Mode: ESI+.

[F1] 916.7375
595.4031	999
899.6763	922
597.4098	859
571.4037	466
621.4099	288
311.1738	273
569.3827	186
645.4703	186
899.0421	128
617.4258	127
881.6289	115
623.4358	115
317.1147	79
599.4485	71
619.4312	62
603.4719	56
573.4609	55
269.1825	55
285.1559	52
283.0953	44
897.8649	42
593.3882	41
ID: Composition C59H98NO6+; not identified further. This scan alone may not settle the call. It comes off at 26.0 min.

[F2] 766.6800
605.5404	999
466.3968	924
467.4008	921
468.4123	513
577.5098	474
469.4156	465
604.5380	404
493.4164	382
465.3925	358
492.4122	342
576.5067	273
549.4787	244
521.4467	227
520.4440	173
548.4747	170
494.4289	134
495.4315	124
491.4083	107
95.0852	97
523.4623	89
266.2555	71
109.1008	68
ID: By mass alone: 109.1008 C8H13+, 95.0852 C7H11+. No confident formula. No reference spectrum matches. It comes off at 26.0 min.

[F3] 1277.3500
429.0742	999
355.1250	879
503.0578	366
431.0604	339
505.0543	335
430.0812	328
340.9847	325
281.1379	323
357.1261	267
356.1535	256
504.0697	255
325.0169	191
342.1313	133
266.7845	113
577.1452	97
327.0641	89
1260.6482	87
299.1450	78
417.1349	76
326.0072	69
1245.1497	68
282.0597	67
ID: Likely siloxane background ion. This scan alone may not settle the call. Confidence 0.93. It comes off at 26.1 min.

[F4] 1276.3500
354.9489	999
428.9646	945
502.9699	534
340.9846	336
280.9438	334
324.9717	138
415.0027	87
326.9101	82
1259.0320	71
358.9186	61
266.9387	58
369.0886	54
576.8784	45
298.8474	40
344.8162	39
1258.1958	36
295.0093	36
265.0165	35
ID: Likely siloxane background ion. This scan alone may not settle the call. Confidence 0.93. It comes off at 26.1 min.

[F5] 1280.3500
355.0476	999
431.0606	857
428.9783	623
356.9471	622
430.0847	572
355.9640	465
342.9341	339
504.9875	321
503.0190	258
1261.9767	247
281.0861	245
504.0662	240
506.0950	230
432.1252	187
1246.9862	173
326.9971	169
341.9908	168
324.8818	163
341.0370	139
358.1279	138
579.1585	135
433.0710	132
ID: Likely siloxane background ion. This scan alone may not settle the call. Confidence 0.93. It comes off at 26.1 min.

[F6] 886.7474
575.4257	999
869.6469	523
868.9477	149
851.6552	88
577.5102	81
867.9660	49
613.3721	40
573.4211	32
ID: Ion formula probably C55H100NO7+. This scan alone may not settle the call. It comes off at 26.3 min.

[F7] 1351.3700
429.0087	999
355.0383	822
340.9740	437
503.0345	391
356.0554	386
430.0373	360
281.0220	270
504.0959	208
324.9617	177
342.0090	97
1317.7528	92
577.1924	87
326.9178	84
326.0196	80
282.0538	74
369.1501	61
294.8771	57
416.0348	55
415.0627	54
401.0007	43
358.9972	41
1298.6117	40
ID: Likely siloxane background ion. This scan alone may not settle the call. Confidence 0.93. It comes off at 26.4 min.

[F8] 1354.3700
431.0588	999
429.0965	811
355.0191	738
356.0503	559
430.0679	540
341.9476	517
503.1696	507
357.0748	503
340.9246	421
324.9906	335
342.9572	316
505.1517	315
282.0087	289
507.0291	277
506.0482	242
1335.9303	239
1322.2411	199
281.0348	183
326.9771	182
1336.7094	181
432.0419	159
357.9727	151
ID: Likely siloxane background ion. This scan alone may not settle the call. Confidence 0.93. It comes off at 26.4 min.

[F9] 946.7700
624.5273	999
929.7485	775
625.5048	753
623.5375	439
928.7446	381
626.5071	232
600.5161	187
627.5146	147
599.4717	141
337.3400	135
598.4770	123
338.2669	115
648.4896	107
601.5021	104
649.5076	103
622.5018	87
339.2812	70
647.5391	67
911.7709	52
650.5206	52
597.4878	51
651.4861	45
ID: Ion formula probably C61H102NO6+. The selected precursor is its M+2 isotope peak. Confidence 0.72. It comes off at 26.5 min.

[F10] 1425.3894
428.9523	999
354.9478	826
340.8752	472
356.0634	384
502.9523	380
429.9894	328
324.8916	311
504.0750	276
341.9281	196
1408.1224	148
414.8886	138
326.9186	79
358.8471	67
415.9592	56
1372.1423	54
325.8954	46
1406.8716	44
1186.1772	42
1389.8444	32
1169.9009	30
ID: Likely siloxane background ion. This scan alone may not settle the call. Confidence 0.93. It comes off at 26.6 min.

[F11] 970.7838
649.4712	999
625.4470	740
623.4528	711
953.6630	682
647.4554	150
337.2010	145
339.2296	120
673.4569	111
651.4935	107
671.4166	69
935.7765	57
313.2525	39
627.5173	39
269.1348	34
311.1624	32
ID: Ion formula probably C63H104NO6+. Likely class: Glycerolipids. Confidence 0.89. It comes off at 26.7 min.
Peak formulas, by exact mass: 649.4712 = C41H63NO5+•; 647.4554 = C41H61NO5+•; 625.4470 = C39H61O6+; 623.4528 = C39H61NO5+•; 337.2010 = C19H29O5+

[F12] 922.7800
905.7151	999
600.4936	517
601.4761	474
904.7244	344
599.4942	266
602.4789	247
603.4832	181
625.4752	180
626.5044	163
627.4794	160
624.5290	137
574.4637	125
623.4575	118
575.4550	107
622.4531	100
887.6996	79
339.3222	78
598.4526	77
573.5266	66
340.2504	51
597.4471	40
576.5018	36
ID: Ion formula probably C59H104NO6+. This scan alone may not settle the call. It comes off at 26.7 min.

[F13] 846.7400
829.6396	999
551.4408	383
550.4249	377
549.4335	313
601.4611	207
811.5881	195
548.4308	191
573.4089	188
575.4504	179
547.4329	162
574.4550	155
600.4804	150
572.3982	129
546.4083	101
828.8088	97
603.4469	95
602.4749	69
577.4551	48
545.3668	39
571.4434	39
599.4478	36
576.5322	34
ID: Ion formula probably C53H98NO6+. The selected precursor is its M+2 isotope peak. It comes off at 26.8 min.

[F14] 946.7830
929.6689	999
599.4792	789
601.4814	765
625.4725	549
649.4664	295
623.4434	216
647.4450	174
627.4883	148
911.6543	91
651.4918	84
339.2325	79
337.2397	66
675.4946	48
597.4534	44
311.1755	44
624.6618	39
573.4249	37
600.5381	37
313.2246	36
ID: Ion formula probably C61H104NO6+. It comes off at 26.8 min.

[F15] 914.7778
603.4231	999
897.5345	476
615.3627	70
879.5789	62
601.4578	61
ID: Ion formula probably C57H104NO7+. It comes off at 26.8 min.
Peak formulas, by exact mass: 603.4231 = C36H59O7+

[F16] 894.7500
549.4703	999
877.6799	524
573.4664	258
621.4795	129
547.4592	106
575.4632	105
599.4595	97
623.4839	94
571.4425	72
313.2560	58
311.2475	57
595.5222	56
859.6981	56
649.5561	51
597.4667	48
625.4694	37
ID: Ion formula probably C57H100NO6+. It comes off at 26.9 min.

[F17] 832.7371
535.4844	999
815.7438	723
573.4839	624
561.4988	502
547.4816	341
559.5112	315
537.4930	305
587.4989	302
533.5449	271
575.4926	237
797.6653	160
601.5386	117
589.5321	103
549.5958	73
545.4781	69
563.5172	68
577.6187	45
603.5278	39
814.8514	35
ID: Ion formula probably C52H98NO6+. It comes off at 26.9 min.

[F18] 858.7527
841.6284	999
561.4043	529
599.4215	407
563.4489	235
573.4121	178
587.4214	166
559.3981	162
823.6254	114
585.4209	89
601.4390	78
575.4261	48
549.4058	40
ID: Composition C54H100NO6+; not identified further. This scan alone may not settle the call. Some main peaks are unassigned, so the spectrum may be mixed. It comes off at 27.0 min.

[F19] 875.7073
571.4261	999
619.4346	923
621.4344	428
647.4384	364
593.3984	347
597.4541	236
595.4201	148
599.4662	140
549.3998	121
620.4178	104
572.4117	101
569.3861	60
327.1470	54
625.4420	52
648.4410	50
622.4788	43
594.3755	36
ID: Composition C55H96NaO6+; not identified further. This scan alone may not settle the call. It comes off at 27.0 min.

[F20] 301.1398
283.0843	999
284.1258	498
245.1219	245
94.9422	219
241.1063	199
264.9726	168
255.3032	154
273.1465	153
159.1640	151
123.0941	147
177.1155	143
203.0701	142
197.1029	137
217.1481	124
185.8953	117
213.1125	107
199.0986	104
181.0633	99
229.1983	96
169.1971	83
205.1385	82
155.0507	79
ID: Composition C16H22NaO4+; not identified further. Another ion of the same compound would help confirm this. It comes off at 27.0 min.

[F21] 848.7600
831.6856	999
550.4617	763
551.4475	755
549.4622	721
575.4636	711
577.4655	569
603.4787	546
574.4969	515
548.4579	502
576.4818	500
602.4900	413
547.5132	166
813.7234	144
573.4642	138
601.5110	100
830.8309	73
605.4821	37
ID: Ion formula probably C53H100NO6+. The selected precursor is its M+2 isotope peak. It comes off at 27.1 min.

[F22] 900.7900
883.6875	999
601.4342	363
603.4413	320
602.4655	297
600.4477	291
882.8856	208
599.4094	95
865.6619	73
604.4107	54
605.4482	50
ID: Ion formula probably C57H104NO6+. The selected precursor is its M+2 isotope peak. It comes off at 27.2 min.

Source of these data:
Sample origin: Homo sapiens
MS platform: LTQ Velos ETD
Method: LC-MS/MS lipidomics, positive mode
Material: blood plasma
Clinical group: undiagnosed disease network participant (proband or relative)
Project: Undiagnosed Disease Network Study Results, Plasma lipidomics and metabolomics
